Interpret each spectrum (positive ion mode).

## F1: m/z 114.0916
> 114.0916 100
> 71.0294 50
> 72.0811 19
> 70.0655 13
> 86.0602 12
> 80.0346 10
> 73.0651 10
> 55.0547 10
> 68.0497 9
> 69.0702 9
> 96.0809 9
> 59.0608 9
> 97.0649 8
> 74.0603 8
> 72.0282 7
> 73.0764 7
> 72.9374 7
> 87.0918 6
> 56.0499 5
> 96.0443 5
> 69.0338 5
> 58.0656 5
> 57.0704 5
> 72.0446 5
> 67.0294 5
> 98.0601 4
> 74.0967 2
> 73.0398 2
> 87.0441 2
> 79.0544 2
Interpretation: Ion C6H12NO+, likely [M+H]+ of C6H11NO; structure open. (p = 0.75). RT 4.3 min.
Fragment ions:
55.0547 C4H7+ loss of C2H5NO
56.0499 C3H6N+ loss of C3H6O
57.0704 C4H9+ loss of C2H3NO
58.0656 C3H8N+ loss of C3H4O
68.0497 C4H6N+ loss of C2H6O
69.0338 C4H5O+ loss of C2H7N
69.0702 C5H9+ loss of CH3NO
70.0655 C4H8N+ loss of C2H4O
72.0446 C3H6NO+ loss of C3H6
72.0811 C4H10N+ loss of C2H2O
73.0651 C4H9O+ loss of C2H3N
74.0603 C3H8NO+ loss of C3H4
79.0544 C6H7+ loss of H2O + NH3
86.0602 C4H8NO+ loss of C2H4
96.0809 C6H10N+ loss of H2O
97.0649 C6H9O+ loss of NH3
98.0601 C5H8NO+ loss of CH4
114.0916 C6H12NO+ (precursor)

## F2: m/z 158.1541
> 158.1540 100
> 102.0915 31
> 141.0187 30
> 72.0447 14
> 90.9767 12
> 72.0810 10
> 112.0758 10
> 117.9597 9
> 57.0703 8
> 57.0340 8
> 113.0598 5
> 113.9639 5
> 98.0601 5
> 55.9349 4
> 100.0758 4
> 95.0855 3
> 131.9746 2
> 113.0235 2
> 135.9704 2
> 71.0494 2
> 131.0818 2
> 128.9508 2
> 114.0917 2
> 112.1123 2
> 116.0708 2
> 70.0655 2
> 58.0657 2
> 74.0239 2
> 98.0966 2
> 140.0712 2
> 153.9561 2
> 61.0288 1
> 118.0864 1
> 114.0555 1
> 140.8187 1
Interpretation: Ion C9H20NO+, likely [M+H]+ of C9H19NO; structure open. RT 4.5 min.

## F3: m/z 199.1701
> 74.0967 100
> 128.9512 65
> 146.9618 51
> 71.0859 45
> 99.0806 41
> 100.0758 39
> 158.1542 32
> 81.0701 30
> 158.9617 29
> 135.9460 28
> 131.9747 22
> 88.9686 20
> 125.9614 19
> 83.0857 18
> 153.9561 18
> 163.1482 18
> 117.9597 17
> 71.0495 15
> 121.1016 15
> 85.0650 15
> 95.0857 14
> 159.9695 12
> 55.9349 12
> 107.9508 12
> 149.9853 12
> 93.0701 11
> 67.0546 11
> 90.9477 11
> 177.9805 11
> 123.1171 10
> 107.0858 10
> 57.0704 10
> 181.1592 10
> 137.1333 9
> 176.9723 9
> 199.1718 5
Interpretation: The ion is C12H23O2+. Some main peaks are unassigned, so the spectrum may be mixed. RT 4.5 min.

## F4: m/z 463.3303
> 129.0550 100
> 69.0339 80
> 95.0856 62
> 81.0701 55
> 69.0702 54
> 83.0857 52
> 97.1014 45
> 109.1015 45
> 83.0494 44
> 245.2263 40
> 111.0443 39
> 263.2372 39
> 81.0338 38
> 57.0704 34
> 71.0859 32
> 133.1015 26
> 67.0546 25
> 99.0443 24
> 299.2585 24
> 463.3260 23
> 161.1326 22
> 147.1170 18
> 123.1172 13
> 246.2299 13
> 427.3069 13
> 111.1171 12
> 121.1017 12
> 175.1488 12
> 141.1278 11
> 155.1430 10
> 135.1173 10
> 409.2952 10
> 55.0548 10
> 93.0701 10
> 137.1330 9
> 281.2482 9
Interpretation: Low-mass fragments fit 161.1326 C12H17+, 155.1430 C10H19O+, 147.1170 C11H15+, 141.1278 C9H17O+, 137.1330 C10H17+, 135.1173 C10H15+, 133.1015 C10H13+, 129.0550 C6H9O3+, 123.1172 C9H15+, 121.1017 C9H13+, 111.1171 C8H15+, 111.0443 C6H7O2+, 109.1015 C8H13+, 99.0443 C5H7O2+, 97.1014 C7H13+, 95.0856 C7H11+, 93.0701 C7H9+, 83.0857 C6H11+, 83.0494 C5H7O+, 81.0701 C6H9+, 81.0338 C5H5O+, 71.0859 C5H11+, 69.0702 C5H9+, 69.0339 C4H5O+, 67.0546 C5H7+, 57.0704 C4H9+, 55.0548 C4H7+. RT 4.6 min.

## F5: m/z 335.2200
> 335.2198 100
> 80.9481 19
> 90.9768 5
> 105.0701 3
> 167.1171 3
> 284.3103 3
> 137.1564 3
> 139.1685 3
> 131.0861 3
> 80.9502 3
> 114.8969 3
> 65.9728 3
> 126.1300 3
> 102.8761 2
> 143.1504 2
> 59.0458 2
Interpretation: Best ion formula, uncertain: C18H32NaO4+. Another ion of the same compound would help confirm this. RT 4.6 min.

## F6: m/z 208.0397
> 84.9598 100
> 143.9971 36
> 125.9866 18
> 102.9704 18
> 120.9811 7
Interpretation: Probably not a sample metabolite as such: calcium adduct ion, CaC7H10N3O2+. (p = 0.80). RT 4.3 min.

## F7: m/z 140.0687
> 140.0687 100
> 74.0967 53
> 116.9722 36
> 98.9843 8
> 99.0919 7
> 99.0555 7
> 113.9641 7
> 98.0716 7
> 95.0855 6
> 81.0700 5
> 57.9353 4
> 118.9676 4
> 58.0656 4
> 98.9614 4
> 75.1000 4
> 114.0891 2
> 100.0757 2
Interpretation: Low-mass fragments fit 99.0555 C4H7N2O+, 98.0716 C4H8N3+, 81.0700 C6H9+, 58.0656 C3H8N+. RT 4.6 min.

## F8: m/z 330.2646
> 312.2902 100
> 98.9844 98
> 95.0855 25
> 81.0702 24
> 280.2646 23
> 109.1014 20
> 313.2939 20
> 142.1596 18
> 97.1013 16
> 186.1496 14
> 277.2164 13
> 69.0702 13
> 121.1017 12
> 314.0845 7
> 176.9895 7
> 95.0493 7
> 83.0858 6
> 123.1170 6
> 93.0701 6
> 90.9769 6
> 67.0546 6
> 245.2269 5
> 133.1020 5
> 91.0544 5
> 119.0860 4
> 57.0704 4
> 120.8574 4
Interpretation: Ion C18H36NO4+, likely [M+NH4]+ of C18H32O4; structure open. Some main peaks are unassigned, so the spectrum may be mixed. RT 4.6 min.

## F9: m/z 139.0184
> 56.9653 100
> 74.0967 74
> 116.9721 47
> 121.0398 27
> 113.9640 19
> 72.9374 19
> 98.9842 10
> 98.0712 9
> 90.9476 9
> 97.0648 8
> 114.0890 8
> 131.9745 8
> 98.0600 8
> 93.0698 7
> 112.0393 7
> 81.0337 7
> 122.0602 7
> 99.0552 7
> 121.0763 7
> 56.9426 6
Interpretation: Unassigned. RT 4.4 min.

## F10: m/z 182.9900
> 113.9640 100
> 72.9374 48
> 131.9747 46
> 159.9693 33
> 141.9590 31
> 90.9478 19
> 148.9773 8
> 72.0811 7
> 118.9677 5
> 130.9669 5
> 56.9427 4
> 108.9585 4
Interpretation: Reads as inorganic or metal-containing ion. (p = 0.80). RT 4.5 min.

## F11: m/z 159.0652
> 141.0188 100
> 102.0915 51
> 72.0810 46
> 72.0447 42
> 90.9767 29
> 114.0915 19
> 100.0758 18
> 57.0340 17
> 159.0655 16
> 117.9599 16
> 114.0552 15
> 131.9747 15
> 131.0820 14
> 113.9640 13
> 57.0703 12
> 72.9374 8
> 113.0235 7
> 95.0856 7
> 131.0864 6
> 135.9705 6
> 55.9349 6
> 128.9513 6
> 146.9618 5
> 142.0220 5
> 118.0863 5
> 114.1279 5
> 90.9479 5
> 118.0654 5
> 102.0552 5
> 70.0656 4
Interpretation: Best ion formula, uncertain: C7H11O4+. This spectrum alone may not be enough to confirm it. Some main peaks are unassigned, so the spectrum may be mixed. RT 4.3 min.

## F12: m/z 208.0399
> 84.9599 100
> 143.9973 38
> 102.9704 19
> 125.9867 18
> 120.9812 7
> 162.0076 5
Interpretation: Probably not a sample metabolite as such: calcium adduct ion, CaC7H10N3O2+. (p = 0.80). RT 4.5 min.

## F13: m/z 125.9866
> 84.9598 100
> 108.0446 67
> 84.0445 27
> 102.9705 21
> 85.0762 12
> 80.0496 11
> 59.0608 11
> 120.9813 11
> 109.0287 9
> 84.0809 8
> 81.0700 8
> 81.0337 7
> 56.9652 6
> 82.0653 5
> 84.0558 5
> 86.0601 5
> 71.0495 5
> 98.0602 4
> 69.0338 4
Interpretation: No annotation. RT 4.4 min.

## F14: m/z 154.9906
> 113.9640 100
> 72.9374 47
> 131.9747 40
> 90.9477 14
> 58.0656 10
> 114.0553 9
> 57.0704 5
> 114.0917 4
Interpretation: Reads as inorganic or metal-containing ion. (p = 0.80). RT 4.6 min.

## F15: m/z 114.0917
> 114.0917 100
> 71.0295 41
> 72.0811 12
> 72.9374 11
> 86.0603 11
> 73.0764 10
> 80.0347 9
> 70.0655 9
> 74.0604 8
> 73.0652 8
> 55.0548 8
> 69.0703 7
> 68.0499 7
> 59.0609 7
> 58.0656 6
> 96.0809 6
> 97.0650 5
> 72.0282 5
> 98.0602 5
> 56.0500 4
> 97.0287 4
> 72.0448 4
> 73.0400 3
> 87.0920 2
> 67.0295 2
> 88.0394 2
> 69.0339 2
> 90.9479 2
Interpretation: Best ion formula, uncertain: C6H12NO+. (p = 0.69). RT 4.5 min.
Possible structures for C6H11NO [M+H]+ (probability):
Caprolactam, OC1=NCCCCC1 (0.33)
none of these (0.67)
Fragment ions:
55.0548 C4H7+ loss of C2H5NO
56.0500 C3H6N+ loss of C3H6O
58.0656 C3H8N+ loss of C3H4O
68.0499 C4H6N+ loss of C2H6O
69.0339 C4H5O+ loss of C2H7N
69.0703 C5H9+ loss of CH3NO
70.0655 C4H8N+ loss of C2H4O
72.0448 C3H6NO+ loss of C3H6
72.0811 C4H10N+ loss of C2H2O
73.0652 C4H9O+ loss of C2H3N
74.0604 C3H8NO+ loss of C3H4
86.0603 C4H8NO+ loss of C2H4
96.0809 C6H10N+ loss of H2O
97.0650 C6H9O+ loss of NH3
98.0602 C5H8NO+ loss of CH4
114.0917 C6H12NO+ (precursor)

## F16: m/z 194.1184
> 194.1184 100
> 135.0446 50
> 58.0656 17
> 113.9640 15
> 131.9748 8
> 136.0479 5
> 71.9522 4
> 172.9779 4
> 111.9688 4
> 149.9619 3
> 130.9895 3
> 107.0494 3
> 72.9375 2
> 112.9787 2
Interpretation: Tentatively (4-carboxyphenyl)methyl-trimethylazanium, C[N+](C)(C)Cc1ccc(C(=O)O)cc1 (C11H16NO2, [M]+). (p = 0.58). RT 4.5 min.
Possible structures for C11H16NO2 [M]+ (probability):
(4-carboxyphenyl)methyl-trimethylazanium, C[N+](C)(C)Cc1ccc(C(=O)O)cc1 (0.58)
none of these (0.42)
Fragment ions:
58.0656 C3H8N+
107.0494 C7H7O+ loss of C4H9NO
135.0446 C8H7O2+ loss of C3H9N
194.1184 C11H16NO2+ (precursor)

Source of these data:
Species: Mus musculus
Instrument: Q Exactive
Study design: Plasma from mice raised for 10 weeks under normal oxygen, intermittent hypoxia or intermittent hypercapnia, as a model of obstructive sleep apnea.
Material: blood plasma
Time: 10 weeks
Dataset: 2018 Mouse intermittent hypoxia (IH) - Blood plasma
Tags: intermittent hypoxia, Blood plasma
Repository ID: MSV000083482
